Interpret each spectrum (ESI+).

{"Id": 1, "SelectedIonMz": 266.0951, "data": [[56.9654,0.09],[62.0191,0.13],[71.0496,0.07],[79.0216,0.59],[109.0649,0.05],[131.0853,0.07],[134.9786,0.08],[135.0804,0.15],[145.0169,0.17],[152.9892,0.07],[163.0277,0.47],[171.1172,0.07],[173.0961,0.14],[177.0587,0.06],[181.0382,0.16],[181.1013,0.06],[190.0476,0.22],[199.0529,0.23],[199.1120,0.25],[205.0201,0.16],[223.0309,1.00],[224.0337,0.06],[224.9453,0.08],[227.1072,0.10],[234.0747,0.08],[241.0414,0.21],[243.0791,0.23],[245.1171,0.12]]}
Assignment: Low-mass fragments fit 171.1172 C13H15+, 135.0804 C9H11O+, 131.0853 C10H11+, 109.0649 C7H9O+, 71.0496 C4H7O+.

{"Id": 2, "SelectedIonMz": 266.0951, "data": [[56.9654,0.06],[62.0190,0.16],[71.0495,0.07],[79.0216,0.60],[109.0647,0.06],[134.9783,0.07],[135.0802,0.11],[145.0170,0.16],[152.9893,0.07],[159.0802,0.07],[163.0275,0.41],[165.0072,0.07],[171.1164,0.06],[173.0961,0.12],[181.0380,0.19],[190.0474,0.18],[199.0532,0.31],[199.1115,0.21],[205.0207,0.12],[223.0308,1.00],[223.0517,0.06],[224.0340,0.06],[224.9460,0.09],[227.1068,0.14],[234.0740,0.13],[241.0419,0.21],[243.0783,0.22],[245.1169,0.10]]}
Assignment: Low-mass fragments fit 171.1164 C13H15+, 135.0802 C9H11O+, 109.0647 C7H9O+, 71.0495 C4H7O+.

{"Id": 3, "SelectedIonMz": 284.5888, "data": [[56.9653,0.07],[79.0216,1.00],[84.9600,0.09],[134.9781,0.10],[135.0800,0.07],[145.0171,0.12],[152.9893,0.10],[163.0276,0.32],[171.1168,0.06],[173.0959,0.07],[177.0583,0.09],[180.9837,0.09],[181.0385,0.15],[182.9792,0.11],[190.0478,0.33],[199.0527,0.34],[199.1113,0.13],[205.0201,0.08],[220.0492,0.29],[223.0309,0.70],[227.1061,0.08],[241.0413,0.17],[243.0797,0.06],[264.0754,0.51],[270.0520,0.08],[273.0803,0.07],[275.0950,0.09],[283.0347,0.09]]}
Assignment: No annotation.

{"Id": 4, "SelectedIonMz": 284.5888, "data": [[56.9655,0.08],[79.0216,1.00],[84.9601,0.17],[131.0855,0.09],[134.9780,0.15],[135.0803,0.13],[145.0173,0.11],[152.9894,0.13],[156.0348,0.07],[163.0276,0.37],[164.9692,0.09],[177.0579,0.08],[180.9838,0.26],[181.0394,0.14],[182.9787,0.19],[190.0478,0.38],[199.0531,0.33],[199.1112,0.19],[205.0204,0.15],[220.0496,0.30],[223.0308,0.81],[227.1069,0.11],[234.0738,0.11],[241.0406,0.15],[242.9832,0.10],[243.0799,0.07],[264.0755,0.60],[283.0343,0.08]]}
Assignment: Unknown.

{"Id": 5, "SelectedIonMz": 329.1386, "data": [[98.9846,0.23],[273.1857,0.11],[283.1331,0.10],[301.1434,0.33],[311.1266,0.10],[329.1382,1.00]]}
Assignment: The ion is C19H21O5+.

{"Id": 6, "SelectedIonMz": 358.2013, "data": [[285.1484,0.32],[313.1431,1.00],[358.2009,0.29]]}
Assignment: Tentative composition C21H28NO4+.
Peaks:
285.1484 = C18H21O3+ (loss of C3H7NO)
313.1431 = C19H21O4+ (loss of C2H7N)
358.2009 = C21H28NO4+ precursor

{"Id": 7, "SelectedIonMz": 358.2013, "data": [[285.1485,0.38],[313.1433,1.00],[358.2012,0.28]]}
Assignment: Tentative composition C21H28NO4+.
Peaks:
285.1485 = C18H21O3+ (loss of C3H7NO)
313.1433 = C19H21O4+ (loss of C2H7N)
358.2012 = C21H28NO4+ precursor

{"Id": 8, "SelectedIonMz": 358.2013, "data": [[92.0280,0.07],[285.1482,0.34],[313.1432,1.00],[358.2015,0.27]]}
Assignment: Tentative composition C21H28NO4+.
Peaks:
285.1482 = C18H21O3+ (loss of C3H7NO)
313.1432 = C19H21O4+ (loss of C2H7N)
358.2015 = C21H28NO4+ precursor

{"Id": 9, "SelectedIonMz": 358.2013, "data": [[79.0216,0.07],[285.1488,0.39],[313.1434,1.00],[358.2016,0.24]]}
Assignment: Tentative composition C21H28NO4+.
Peaks:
285.1488 = C18H21O3+ (loss of C3H7NO)
313.1434 = C19H21O4+ (loss of C2H7N)
358.2016 = C21H28NO4+ precursor

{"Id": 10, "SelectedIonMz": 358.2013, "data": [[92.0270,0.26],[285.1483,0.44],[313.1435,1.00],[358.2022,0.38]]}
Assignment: Tentative composition C21H28NO4+.
Peaks:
285.1483 = C18H21O3+ (loss of C3H7NO)
313.1435 = C19H21O4+ (loss of C2H7N)
358.2022 = C21H28NO4+ precursor

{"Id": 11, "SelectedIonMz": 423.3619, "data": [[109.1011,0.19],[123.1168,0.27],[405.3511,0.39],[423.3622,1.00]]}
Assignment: Likely formula C30H46O ([M+H]+, ion C30H47O+). Class: Prenol lipids.
Peaks:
109.1011 = C8H13+
123.1168 = C9H15+
405.3511 = C30H45+ (loss of H2O)
423.3622 = C30H47O+ precursor

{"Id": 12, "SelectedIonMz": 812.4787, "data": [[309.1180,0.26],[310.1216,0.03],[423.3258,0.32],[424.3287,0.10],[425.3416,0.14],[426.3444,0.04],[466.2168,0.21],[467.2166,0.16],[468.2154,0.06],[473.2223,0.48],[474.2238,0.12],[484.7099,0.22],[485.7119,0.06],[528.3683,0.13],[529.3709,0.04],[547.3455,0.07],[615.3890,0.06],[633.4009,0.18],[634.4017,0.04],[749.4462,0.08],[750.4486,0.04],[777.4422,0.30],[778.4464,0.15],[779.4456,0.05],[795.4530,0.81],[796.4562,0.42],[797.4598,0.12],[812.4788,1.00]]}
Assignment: [M+NH4]+ of C42H66O14; probably CC1CCC2(C(=O)O)CCC3(C(=O)O)C(=CCC4C5(C)CCC(OC6OC(C)C(OC7OC(CO)C(O)C(O)C7O)C(O)C6O)C(C)(C)C5CCC43C)C2C1C or a near isomer. Class: Prenol lipids. A better scan would help confirm this.
Chance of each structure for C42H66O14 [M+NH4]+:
CC1CCC2(C(=O)O)CCC3(C(=O)O)C(=CCC4C5(C)CCC(OC6OC(C)C(O)C(OC7OC(CO)C(O)C(O)C7O)C6O)C(C)(C)C5CCC43C)C2C1C, p=0.05
CC1CCC2(C(=O)OC3OC(CO)C(O)C(O)C3O)CCC3(C(=O)O)C(=CCC4C5(C)CCC(OC6OC(C)C(O)C(O)C6O)C(C)(C)C5CCC43C)C2C1C, p=0.03
CC1CCC2(C(=O)O)CCC3(C(=O)O)C(=CCC4C5(C)CCC(OC6OC(C)C(OC7OC(CO)C(O)C(O)C7O)C(O)C6O)C(C)(C)C5CCC43C)C2C1C, p=0.03
other, p=0.89
Peaks:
309.1180 = C12H21O9+
423.3258 = C29H43O2+
425.3416 = C29H45O2+
473.2223 = C19H37O13+
528.3683 = C32H50NO5+
615.3890 = C36H55O8+
633.4009 = C36H57O9+
749.4462 = C41H65O12+ (loss of CH5NO2)
777.4422 = C42H65O13+ (loss of H2O + NH3)
795.4530 = C42H67O14+ (loss of NH3)
812.4788 = C42H70NO14+ precursor

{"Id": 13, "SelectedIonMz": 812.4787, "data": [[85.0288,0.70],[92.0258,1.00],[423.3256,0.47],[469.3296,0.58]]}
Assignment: [M+NH4]+ of C42H66O14; probably CC1CCC2(C(=O)O)CCC3(C(=O)O)C(=CCC4C5(C)CCC(OC6OC(C)C(OC7OC(CO)C(O)C(O)C7O)C(O)C6O)C(C)(C)C5CCC43C)C2C1C or a near isomer. Class: Prenol lipids.
Chance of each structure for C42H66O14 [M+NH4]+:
CC1CCC2(C(=O)O)CCC3(C(=O)O)C(=CCC4C5(C)CCC(OC6OC(C)C(O)C(OC7OC(CO)C(O)C(O)C7O)C6O)C(C)(C)C5CCC43C)C2C1C, p=0.06
CC1CCC2(C(=O)OC3OC(CO)C(O)C(O)C3O)CCC3(C(=O)O)C(=CCC4C5(C)CCC(OC6OC(C)C(O)C(O)C6O)C(C)(C)C5CCC43C)C2C1C, p=0.03
CC1CCC2(C(=O)O)CCC3(C(=O)O)C(=CCC4C5(C)CCC(OC6OC(C)C(OC7OC(CO)C(O)C(O)C7O)C(O)C6O)C(C)(C)C5CCC43C)C2C1C, p=0.03
other, p=0.88
Peaks:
85.0288 = C4H5O2+
92.0258 = C6H4O+•
423.3256 = C29H43O2+

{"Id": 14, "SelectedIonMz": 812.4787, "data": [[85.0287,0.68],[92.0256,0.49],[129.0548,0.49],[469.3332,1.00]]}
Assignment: Likely formula C42H66O14 ([M+NH4]+, ion C42H70NO14+). Class: Prenol lipids.
Chance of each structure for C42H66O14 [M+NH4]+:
CC1CCC2(C(=O)OC3OC(CO)C(O)C(O)C3O)CCC3(C(=O)O)C(=CCC4C5(C)CCC(OC6OC(C)C(O)C(O)C6O)C(C)(C)C5CCC43C)C2C1C, p=0.06
CC1OC(OC2CCC3(C)C(CCC4(C)C3CC=C3C5CC(C)(C)CCC5(C(=O)OC5OC(CO)C(O)C(O)C5O)CCC34C(=O)O)C2(C)C)C(O)C(O)C1O, p=0.04
CC1OC(OC2C(CO)OC(OC3CCC4(C)C(CCC5(C)C4CC=C4C6CC(C)(C(=O)O)CCC6(C(=O)O)CCC45C)C3(C)C)C(O)C2O)C(O)C(O)C1O, p=0.04
other, p=0.86
Peaks:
85.0287 = C4H5O2+
92.0256 = C6H4O+•
129.0548 = C6H9O3+

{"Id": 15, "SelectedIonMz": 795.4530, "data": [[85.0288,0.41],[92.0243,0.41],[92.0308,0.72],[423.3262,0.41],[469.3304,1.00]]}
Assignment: [M+H]+ of C42H66O14; probably CC1CCC2(C(=O)OC3OC(CO)C(O)C(O)C3O)CCC3(C(=O)O)C(=CCC4C5(C)CCC(OC6OC(C)C(O)C(O)C6O)C(C)(C)C5CCC43C)C2C1C or a near isomer. Class: Prenol lipids.
Chance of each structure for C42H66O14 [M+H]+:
CC1CCC2(C(=O)O)CCC3(C(=O)O)C(=CCC4C5(C)CCC(OC6OC(C)C(O)C(OC7OC(CO)C(O)C(O)C7O)C6O)C(C)(C)C5CCC43C)C2C1C, p=0.28
CC1CCC2(C(=O)O)CCC3(C(=O)O)C(=CCC4C5(C)CCC(OC6OC(C)C(OC7OC(CO)C(O)C(O)C7O)C(O)C6O)C(C)(C)C5CCC43C)C2C1C, p=0.07
CC1CCC2(C(=O)OC3OC(CO)C(O)C(O)C3O)CCC3(C(=O)O)C(=CCC4C5(C)CCC(OC6OC(C)C(O)C(O)C6O)C(C)(C)C5CCC43C)C2C1C, p=0.07
other, p=0.58
Peaks:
85.0288 = C4H5O2+
423.3262 = C29H43O2+
469.3304 = C30H45O4+

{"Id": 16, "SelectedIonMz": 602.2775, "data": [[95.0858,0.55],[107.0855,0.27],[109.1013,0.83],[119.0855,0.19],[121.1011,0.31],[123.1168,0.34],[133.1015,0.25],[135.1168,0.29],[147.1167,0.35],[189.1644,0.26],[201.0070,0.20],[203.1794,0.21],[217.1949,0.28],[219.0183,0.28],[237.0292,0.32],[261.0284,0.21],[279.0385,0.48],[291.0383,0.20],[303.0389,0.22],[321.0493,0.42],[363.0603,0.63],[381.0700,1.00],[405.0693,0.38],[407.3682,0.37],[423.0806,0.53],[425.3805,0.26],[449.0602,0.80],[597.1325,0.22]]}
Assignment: Low-mass fragments fit 147.1167 C11H15+, 135.1168 C10H15+, 133.1015 C10H13+, 123.1168 C9H15+, 121.1011 C9H13+, 119.0855 C9H11+, 109.1013 C8H13+, 107.0855 C8H11+, 95.0858 C7H11+.

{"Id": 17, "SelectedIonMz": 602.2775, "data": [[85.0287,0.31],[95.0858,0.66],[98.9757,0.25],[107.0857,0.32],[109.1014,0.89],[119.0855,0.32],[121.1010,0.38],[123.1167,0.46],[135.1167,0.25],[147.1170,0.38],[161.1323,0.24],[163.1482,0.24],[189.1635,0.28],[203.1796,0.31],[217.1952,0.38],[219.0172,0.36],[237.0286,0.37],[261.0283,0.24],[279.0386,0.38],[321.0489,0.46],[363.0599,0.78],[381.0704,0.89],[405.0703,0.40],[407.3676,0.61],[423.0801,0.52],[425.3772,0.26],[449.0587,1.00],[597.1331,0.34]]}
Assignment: Low-mass fragments fit 163.1482 C12H19+, 161.1323 C12H17+, 147.1170 C11H15+, 135.1167 C10H15+, 123.1167 C9H15+, 121.1010 C9H13+, 119.0855 C9H11+, 109.1014 C8H13+, 107.0857 C8H11+, 95.0858 C7H11+, 85.0287 C4H5O2+.

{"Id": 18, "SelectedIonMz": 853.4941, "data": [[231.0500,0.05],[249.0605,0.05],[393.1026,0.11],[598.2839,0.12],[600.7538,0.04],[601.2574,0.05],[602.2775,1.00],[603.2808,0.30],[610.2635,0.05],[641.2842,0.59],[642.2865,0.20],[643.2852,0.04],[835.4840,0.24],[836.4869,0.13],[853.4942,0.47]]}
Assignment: The ion is C45H73O15+. A better scan would help confirm this.

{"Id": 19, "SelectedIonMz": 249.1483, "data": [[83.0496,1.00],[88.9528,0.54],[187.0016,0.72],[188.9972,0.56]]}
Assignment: The ion is C15H21O3+. Some main peaks are unassigned, so the spectrum may be mixed.
